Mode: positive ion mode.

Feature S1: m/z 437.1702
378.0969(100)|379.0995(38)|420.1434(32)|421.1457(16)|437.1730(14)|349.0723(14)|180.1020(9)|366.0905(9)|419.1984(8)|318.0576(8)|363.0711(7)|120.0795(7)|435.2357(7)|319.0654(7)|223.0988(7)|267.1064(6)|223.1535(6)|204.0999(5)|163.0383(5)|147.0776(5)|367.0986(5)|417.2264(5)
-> Mass differences fit NH3 to 420.1434, C3H9N to 378.0969. By mass alone: 120.0795 C8H10N+. No confident formula. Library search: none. It comes off at 272 s.

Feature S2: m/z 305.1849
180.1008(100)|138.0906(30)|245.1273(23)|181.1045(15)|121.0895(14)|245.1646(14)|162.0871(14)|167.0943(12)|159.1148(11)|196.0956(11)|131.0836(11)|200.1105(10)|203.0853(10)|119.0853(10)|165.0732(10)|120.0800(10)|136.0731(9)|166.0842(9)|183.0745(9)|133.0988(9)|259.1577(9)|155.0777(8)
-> Ion formula probably C17H25N2O3+. This spectrum alone may not be enough to confirm it. Estimated probability 0.62. It comes off at 272 s.
Fragment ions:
- 245.1646 C15H21N2O+ (C2H4O2 lost)
- 245.1273 C14H17N2O2+ (C3H8O lost)
- 196.0956 C10H14NO3+
- 183.0745 C8H11N2O3+
- 180.1008 C10H14NO2+
- 167.0943 C9H13NO2+•
- 138.0906 C8H12NO+
- 120.0800 C8H10N+
- 119.0853 C9H11+
Ranked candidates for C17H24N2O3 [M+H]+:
- CC(NC(Cc1ccccc1)C(=O)O)C(=O)NC1CCCC1 (in silico), p=10%
- other, p=90%

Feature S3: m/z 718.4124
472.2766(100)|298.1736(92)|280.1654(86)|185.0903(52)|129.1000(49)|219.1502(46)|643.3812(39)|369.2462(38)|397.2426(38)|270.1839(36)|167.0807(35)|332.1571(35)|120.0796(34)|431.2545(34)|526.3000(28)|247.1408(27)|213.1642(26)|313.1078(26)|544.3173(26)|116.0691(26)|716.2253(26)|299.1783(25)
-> Mass differences fit C2H5NO2 to 643.3812. By mass alone: 120.0796 C8H10N+. No confident formula. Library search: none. It comes off at 271 s.

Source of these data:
Source: Mus musculus
Mass spectrometer: maXis
Preparation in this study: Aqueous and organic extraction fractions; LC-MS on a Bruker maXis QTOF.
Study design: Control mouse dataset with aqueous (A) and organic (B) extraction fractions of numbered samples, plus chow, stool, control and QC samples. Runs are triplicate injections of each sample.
This injection: extract: aqueous
Data set: Mouse dataset
Accession: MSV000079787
